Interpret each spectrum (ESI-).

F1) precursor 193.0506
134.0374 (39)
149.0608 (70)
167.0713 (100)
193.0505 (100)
C10H9O4-; most likely C10H10O4 as [M-H]-. No structure assigned. (p = 0.99).
Peak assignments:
134.0374: C8H6O2-•
149.0608: C9H9O2-
193.0505: precursor

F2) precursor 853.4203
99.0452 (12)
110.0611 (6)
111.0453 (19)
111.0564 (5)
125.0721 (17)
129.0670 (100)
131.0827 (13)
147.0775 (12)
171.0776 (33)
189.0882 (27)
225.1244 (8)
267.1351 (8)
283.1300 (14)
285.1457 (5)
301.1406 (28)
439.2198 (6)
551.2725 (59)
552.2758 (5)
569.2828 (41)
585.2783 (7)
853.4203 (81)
Tentative composition C39H61N6O15-. (p = 0.61).
Peak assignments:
99.0452: C5H7O2-
110.0611: C6H8NO-
111.0453: C6H7O2-
111.0564: C5H7N2O-
125.0721: C6H9N2O-
129.0670: C5H9N2O2-
131.0827: C5H11N2O2-
147.0775: C5H11N2O3-
171.0776: C7H11N2O3-
189.0882: C7H13N2O4-
225.1244: C11H17N2O3-
267.1351: C13H19N2O4-
283.1300: C13H19N2O5-
285.1457: C13H21N2O5-
301.1406: C13H21N2O6-
585.2783: C26H41N4O11-
853.4203: precursor

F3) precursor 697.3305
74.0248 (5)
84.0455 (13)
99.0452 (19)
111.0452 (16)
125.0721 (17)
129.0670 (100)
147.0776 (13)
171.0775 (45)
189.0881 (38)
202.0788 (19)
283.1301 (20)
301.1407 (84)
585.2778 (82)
Low-mass fragments fit 171.0775 C7H11N2O3-, 147.0776 C5H11N2O3-, 129.0670 C5H9N2O2-, 125.0721 C6H9N2O-, 111.0452 C6H7O2-, 99.0452 C5H7O2-, 84.0455 C4H6NO-, 74.0248 C2H4NO2-. Formula: undetermined. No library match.

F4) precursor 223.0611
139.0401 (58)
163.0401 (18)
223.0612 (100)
The ion is C11H11O5-. (p = 1.00).
Peak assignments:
139.0401: C7H7O3-
163.0401: C9H7O3-
223.0612: precursor

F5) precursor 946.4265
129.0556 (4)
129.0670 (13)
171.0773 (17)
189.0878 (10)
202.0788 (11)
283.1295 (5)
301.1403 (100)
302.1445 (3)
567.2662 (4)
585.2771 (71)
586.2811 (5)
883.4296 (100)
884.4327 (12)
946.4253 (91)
Low-mass fragments fit 171.0773 C7H11N2O3-, 129.0670 C5H9N2O2-. Formula: undetermined. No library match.

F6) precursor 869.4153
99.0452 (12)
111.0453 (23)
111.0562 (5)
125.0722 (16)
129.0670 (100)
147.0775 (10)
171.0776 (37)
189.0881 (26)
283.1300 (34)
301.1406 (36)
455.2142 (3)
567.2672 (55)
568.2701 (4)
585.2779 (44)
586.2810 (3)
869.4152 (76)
Tentative composition C39H61N6O16-. (p = 0.90).
Peak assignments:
99.0452: C5H7O2-
111.0453: C6H7O2-
111.0562: C5H7N2O-
125.0722: C6H9N2O-
129.0670: C5H9N2O2-
147.0775: C5H11N2O3-
171.0776: C7H11N2O3-
189.0881: C7H13N2O4-
283.1300: C13H19N2O5-
301.1406: C13H21N2O6-
869.4152: precursor

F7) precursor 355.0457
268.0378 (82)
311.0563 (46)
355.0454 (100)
C18H11O8-; most likely C18H12O8 as [M-H]-. No structure assigned. A better scan would help confirm this. (p = 0.93).
Peak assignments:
268.0378: C15H8O5-•
311.0563: C17H11O6-
355.0454: precursor

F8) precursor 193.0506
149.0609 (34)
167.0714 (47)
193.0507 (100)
C10H9O4-; most likely C10H10O4 as [M-H]-. No structure assigned.

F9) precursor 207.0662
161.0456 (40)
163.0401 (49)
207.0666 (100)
C11H11O4-; most likely C11H12O4 as [M-H]-. No structure assigned. (p = 0.88).
Peak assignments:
163.0401: C9H7O3-
207.0666: precursor

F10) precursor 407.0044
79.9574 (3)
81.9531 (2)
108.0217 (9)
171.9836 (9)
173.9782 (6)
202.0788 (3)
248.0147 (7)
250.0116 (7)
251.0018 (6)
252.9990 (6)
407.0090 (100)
Candidate ion formulas, none certain: C16H12ClN4O3S2- (94% of fragment height). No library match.

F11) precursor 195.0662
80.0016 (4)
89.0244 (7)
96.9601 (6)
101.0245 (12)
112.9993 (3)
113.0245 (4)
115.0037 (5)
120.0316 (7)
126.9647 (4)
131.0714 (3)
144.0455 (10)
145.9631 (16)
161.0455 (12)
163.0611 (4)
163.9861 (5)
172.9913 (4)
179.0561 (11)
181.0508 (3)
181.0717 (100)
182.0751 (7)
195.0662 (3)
Tentative composition C10H11O4-. Some main peaks are unassigned, so the spectrum may be mixed.

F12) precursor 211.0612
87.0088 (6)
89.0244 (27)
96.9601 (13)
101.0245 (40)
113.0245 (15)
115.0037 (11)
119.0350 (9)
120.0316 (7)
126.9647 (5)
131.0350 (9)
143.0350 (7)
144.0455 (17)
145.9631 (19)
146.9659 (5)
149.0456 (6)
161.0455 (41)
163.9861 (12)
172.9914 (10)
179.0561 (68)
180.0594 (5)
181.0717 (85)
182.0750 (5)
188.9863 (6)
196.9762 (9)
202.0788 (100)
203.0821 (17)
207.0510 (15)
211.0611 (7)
Tentative composition C10H11O5-. Some main peaks are unassigned, so the spectrum may be mixed.

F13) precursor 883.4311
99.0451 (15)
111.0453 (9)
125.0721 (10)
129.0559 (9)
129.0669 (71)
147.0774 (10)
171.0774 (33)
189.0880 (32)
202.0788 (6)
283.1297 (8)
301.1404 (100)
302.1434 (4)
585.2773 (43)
Low-mass fragments fit 171.0774 C7H11N2O3-, 147.0774 C5H11N2O3-, 129.0669 C5H9N2O2-, 129.0559 C6H9O3-, 125.0721 C6H9N2O-, 111.0453 C6H7O2-, 99.0451 C5H7O2-. Formula: undetermined. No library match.

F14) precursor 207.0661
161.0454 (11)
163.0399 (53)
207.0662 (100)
C11H11O4-; most likely C11H12O4 as [M-H]-. No structure assigned. (p = 0.88).
Peak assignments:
163.0399: C9H7O3-
207.0662: precursor

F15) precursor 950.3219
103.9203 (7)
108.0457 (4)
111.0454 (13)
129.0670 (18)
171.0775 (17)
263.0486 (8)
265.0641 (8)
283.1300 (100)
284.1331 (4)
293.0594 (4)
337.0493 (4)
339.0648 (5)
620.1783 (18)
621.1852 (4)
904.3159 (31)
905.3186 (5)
Precursor loses CH2O2 to 904.3159. Low-mass fragments fit 171.0775 C7H11N2O3-, 129.0670 C5H9N2O2-, 111.0454 C6H7O2-. Formula: undetermined. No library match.

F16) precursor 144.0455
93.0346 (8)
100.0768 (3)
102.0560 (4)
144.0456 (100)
C9H6NO-; most likely C9H7NO as [M-H]-. No structure assigned.

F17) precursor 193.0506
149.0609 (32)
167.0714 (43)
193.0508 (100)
C10H9O4-; most likely C10H10O4 as [M-H]-. No structure assigned.

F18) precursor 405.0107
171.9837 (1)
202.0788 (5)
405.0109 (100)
Tentative composition C18H13O7S2-. (p = 0.64).
Candidates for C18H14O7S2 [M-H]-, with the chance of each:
O=S(=O)(O)c1ccc(Oc2ccc(S(=O)(=O)c3ccc(O)cc3)cc2)cc1 (in silico) (0.10)
O=S(=O)(O)c1ccc(OS(=O)(=O)c2ccc(Oc3ccccc3)cc2)cc1 (in silico) (0.04)
not listed (0.86)
Peak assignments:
171.9837: C6H4O4S-•
405.0109: precursor

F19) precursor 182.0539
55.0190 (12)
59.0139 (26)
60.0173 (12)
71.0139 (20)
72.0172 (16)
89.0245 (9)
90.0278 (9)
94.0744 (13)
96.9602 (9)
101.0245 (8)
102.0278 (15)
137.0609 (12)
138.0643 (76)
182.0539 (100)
The ion is C9H9O4-. The selected precursor is its M+1 isotope peak.
